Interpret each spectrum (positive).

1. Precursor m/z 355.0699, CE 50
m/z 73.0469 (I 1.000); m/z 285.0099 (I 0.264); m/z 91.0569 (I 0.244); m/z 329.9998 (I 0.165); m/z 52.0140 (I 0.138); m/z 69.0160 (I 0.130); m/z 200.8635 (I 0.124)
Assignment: Reads as siloxane background ion. Confidence 0.95. tR 0.9 min.

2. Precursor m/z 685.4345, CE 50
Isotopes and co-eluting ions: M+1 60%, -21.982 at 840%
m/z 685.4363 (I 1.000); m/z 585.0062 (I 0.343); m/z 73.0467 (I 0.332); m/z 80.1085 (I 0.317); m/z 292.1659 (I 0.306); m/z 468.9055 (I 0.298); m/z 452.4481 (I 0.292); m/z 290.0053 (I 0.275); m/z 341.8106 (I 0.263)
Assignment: Ion formula C42H63NaO4P+; adduct and structure open. Another ion of the same compound would help confirm this. Some main peaks are unassigned, so the spectrum may be mixed. tR 0.9 min.

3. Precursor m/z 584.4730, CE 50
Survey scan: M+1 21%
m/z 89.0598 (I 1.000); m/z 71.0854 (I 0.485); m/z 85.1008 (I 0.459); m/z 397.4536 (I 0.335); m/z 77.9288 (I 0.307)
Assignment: [M+NH4]+ of C30H62O9; a weak lead is CCCCCCCCCCCCCCOCCOCCOCCOCCOCCOCCOCCOCCO or something close to it. This scan alone may not settle the call. Confidence 0.66. tR 0.8 min.
Annotated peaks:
m/z 89.0598 C4H9O2+
m/z 85.1008 C6H13+
m/z 71.0854 C5H11+
Chance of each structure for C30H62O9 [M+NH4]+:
66% CCCCCCCCCCCCCCOCCOCCOCCOCCOCCOCCOCCOCCO
34% not listed

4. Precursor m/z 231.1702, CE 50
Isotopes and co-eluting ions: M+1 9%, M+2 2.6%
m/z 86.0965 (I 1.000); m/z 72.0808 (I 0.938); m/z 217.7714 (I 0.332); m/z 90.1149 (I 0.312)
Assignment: Tentative composition C11H23N2O3+. Confidence 0.64. tR 0.9 min.
Annotated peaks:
m/z 86.0965 C5H12N+
m/z 72.0808 C4H10N+
Chance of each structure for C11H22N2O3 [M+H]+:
18% Valylleucine, CC(C)CC(NC(=O)C(N)C(C)C)C(=O)O
5% Leucylvaline, CC(C)CC(N)C(=O)NC(C(=O)O)C(C)C
77% not listed

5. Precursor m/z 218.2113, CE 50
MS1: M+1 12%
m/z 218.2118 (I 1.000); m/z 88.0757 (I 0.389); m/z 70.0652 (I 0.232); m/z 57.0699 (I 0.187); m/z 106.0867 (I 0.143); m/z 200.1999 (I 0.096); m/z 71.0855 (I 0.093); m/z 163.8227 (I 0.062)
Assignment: Tentatively 2-[2-hydroxyethyl(octyl)amino]ethanol, CCCCCCCCN(CCO)CCO (C12H27NO2, [M+H]+). Confidence 0.59. tR 0.9 min.
Annotated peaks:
m/z 218.2118 C12H28NO2+ (precursor)
m/z 106.0867 C4H12NO2+
m/z 88.0757 C4H10NO+
m/z 71.0855 C5H11+
m/z 70.0652 C4H8N+
m/z 57.0699 C4H9+
Chance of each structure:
59% 2-[2-hydroxyethyl(octyl)amino]ethanol, CCCCCCCCN(CCO)CCO as [M+H]+
7% Dodecanoic acid, CCCCCCCCCCCC(=O)O as [M+NH4]+
34% not listed

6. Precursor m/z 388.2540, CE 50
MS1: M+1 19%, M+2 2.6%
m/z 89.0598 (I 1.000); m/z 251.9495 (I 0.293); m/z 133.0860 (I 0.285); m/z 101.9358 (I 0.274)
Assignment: Tentatively Octaethylene glycol, OCCOCCOCCOCCOCCOCCOCCOCCO (C16H34O9, [M+NH4]+). Confidence 0.65. tR 0.9 min.
Annotated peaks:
m/z 133.0860 C6H13O3+
m/z 89.0598 C4H9O2+
Chance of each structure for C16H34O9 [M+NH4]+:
65% Octaethylene glycol, OCCOCCOCCOCCOCCOCCOCCOCCO
35% not listed

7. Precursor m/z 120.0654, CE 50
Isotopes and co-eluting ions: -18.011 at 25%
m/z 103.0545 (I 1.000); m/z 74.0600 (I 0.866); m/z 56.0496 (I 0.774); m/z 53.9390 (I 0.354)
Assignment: C4H10NO3+; most likely C4H9NO3 as [M+H]+. No structure assigned. Likely class: Carboxylic acids and derivatives. Confidence 0.98. tR 0.9 min.
Annotated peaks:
m/z 74.0600 C3H8NO+ loss of CH2O2
m/z 56.0496 C3H6N+ loss of CH2O2 + H2O
Chance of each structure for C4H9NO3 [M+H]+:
28% threonine, CC(O)C(N)C(=O)O
6% Homoserine, NC(CCO)C(=O)O
66% not listed

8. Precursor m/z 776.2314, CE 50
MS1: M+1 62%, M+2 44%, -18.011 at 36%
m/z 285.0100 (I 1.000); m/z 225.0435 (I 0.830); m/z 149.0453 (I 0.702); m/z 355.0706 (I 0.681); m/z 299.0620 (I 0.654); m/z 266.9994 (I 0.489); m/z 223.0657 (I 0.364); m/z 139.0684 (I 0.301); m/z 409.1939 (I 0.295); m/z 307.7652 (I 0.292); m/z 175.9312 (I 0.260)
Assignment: Reads as siloxane background ion. This scan alone may not settle the call. Confidence 0.93. tR 0.9 min.

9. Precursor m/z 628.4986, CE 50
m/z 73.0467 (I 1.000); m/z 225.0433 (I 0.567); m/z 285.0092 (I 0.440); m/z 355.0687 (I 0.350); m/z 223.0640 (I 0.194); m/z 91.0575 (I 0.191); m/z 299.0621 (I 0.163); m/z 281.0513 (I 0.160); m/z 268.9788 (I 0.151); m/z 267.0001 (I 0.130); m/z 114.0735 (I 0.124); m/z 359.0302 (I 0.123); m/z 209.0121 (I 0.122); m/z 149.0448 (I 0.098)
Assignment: Formula: undetermined. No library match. The spectrum may be mixed. tR 0.8 min.

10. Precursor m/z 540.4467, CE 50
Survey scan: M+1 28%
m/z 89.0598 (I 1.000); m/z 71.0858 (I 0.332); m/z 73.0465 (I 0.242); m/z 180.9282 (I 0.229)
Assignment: C28H62NO8+; most likely C28H58O8 as [M+NH4]+. No structure assigned. This scan alone may not settle the call. Confidence 0.74. tR 0.8 min.
Annotated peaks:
m/z 71.0858 C5H11+
Chance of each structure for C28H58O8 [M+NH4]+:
33% CCCCCCCCCCCCCCOCCOCCOCCOCCOCCOCCOCCO
67% not listed

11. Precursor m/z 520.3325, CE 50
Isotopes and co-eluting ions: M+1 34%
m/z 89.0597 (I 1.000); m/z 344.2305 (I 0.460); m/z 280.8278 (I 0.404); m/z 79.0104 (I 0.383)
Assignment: Tentatively undecaethylene glycol, OCCOCCOCCOCCOCCOCCOCCOCCOCCOCCOCCO (C22H46O12, [M+NH4]+). tR 0.9 min.

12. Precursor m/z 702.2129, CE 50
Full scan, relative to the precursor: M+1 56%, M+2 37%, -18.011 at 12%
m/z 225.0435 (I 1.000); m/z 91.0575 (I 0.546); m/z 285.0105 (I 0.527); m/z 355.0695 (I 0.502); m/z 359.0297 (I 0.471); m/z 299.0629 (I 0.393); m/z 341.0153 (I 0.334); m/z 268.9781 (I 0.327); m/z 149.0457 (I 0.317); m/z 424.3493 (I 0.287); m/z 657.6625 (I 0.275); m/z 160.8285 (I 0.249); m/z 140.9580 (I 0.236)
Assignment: Reads as siloxane background ion. Confidence 0.95. tR 0.9 min.

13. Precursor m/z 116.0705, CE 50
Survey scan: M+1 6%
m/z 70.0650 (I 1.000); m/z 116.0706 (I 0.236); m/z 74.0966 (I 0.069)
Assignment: C5H10NO2+; most likely C5H9NO2 as [M+H]+. No structure assigned. Confidence 0.73. tR 0.9 min.
Annotated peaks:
m/z 116.0706 C5H10NO2+ (precursor)
m/z 70.0650 C4H8N+ loss of CH2O2
Chance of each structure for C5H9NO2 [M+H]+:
26% Proline, O=C(O)C1CCCN1
74% not listed

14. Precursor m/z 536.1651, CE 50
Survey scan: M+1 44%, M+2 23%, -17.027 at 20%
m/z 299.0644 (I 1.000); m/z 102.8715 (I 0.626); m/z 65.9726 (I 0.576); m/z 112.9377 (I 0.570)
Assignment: Reads as siloxane background ion. This scan alone may not settle the call. Confidence 0.93. tR 0.9 min.

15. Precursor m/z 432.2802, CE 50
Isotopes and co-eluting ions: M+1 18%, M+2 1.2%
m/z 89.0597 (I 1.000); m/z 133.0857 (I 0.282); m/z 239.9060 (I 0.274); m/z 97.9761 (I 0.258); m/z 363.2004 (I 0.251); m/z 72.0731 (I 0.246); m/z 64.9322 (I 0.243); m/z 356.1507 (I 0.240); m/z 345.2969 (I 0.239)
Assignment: Ion formula C18H42NO10+; adduct and structure open. This scan alone may not settle the call. Some main peaks are unassigned, so the spectrum may be mixed. tR 0.9 min.

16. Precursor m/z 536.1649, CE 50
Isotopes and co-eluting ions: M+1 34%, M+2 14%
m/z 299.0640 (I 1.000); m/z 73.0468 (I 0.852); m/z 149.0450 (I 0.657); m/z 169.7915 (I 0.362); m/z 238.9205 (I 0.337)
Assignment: Reads as siloxane background ion. This scan alone may not settle the call. Confidence 0.93. tR 0.9 min.

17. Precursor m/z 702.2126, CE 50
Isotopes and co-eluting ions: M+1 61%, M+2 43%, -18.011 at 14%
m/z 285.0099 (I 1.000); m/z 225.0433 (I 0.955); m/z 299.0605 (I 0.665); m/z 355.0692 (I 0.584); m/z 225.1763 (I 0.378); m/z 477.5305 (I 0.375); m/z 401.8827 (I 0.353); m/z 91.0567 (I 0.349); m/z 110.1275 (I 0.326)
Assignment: Reads as siloxane background ion. This scan alone may not settle the call. Confidence 0.93. tR 1.0 min.

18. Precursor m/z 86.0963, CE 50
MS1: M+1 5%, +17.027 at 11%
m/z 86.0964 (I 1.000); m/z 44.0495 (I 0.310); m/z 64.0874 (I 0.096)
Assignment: Ion formula C5H12N+; adduct and structure open. This scan alone may not settle the call. Confidence 0.98. tR 1.0 min.
Annotated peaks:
m/z 86.0964 C5H12N+ (precursor)
m/z 44.0495 C2H6N+ loss of C3H6
Chance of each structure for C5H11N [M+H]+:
12% pentan-2-imine, CCCC(C)=N
3% 2-methylbutan-1-imine, CCC(C)C=N
85% not listed

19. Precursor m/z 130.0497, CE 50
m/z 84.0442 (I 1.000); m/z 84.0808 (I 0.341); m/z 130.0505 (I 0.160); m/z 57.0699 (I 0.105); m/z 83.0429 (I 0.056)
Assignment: C5H8NO3+; most likely C5H7NO3 as [M+H]+. No structure assigned. Confidence 0.76. tR 0.8 min.
Annotated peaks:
m/z 130.0505 C5H8NO3+ (precursor)
m/z 84.0442 C4H6NO+ loss of CH2O2

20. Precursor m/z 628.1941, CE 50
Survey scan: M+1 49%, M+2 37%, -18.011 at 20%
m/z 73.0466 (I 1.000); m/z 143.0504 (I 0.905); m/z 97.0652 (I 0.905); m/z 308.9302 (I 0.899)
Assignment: Reads as siloxane background ion. This scan alone may not settle the call. Confidence 0.93. tR 1.0 min.

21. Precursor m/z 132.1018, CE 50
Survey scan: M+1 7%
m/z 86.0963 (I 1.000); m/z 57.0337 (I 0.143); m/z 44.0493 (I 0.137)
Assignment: Likely Leucine, CC(C)CC(N)C(=O)O or a close isomer (C6H13NO2, [M+H]+). Likely class: Carboxylic acids and derivatives. Confidence 0.83. tR 0.9 min.
Annotated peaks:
m/z 86.0963 C5H12N+ loss of CH2O2
m/z 57.0337 C3H5O+ loss of C3H9NO
m/z 44.0493 C2H6N+ loss of C4H8O2
Chance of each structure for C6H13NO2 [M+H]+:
83% Leucine, CC(C)CC(N)C(=O)O
17% not listed

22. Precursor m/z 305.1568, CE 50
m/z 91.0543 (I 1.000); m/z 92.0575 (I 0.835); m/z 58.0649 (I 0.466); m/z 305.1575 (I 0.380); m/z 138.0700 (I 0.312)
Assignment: Ion formula C12H26NaO7+; adduct and structure open. Another ion of the same compound would help confirm this. The spectrum may be mixed. tR 0.9 min.

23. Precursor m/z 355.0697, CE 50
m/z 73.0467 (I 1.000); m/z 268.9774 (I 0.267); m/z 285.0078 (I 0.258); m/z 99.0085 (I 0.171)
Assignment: Reads as siloxane background ion. This scan alone may not settle the call. Confidence 0.93. tR 1.0 min.

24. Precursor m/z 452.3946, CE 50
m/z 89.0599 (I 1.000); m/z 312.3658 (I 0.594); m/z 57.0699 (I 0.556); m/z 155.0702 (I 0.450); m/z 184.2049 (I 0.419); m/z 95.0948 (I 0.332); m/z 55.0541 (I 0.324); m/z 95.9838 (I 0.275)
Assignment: [M+NH4]+ of C24H50O6; a weak lead is CCCCCCCCCCCCCCOCCOCCOCCOCCOCCO or something close to it. This scan alone may not settle the call. Confidence 0.50. The spectrum may be mixed. tR 0.8 min.
Annotated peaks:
m/z 155.0702 C8H11O3+
m/z 57.0699 C4H9+
m/z 55.0541 C4H7+
Chance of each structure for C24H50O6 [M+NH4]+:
50% CCCCCCCCCCCCCCOCCOCCOCCOCCOCCO
50% not listed

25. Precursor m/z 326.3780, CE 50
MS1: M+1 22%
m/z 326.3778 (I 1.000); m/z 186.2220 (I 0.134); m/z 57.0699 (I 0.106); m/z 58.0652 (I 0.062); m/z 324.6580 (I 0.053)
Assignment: Likely Didecyl-dimethylammonium, CCCCCCCCCC[N+](C)(C)CCCCCCCCCC or a close isomer (C22H48N, [M]+). Confidence 0.80. tR 0.9 min.
Annotated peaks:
m/z 326.3778 C22H48N+ (precursor)
m/z 186.2220 C12H28N+
m/z 58.0652 C3H8N+
m/z 57.0699 C4H9+
Chance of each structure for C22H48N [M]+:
80% Didecyl-dimethylammonium, CCCCCCCCCC[N+](C)(C)CCCCCCCCCC
3% dimethyl-bis(8-methylnonyl)azanium, CC(C)CCCCCCC[N+](C)(C)CCCCCCCC(C)C
17% not listed

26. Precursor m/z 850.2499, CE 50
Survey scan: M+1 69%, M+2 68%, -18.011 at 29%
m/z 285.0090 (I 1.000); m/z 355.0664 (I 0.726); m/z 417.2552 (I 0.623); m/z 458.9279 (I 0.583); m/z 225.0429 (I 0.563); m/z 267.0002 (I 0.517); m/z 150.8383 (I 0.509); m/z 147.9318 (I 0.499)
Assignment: Reads as siloxane background ion. This scan alone may not settle the call. Confidence 0.93. tR 1.0 min.

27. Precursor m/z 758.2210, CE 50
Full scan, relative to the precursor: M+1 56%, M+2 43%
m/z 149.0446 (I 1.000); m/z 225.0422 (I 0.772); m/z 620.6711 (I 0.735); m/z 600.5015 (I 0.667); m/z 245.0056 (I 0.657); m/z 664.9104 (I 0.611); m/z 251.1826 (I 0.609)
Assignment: Reads as siloxane background ion. This scan alone may not settle the call. Confidence 0.93. tR 0.9 min.

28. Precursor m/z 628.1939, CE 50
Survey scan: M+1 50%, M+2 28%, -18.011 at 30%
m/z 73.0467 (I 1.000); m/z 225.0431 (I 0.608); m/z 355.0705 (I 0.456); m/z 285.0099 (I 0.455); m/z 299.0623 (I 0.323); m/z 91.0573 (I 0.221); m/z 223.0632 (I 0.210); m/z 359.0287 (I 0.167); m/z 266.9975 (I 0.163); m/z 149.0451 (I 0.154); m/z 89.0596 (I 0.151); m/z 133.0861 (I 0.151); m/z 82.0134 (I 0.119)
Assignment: Reads as siloxane background ion. Confidence 0.95. tR 0.8 min.

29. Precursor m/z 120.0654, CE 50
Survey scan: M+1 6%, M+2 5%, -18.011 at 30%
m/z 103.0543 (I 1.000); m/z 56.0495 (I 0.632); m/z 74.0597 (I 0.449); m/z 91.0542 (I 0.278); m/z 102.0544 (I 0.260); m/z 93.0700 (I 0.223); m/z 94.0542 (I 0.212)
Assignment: Ion formula C4H10NO3+; adduct and structure open. tR 1.0 min.

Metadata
Mass spectrometer: Thermo Orbitrap Exploris 240
Run type: blank
Sample: material: Bacterial cells
Title: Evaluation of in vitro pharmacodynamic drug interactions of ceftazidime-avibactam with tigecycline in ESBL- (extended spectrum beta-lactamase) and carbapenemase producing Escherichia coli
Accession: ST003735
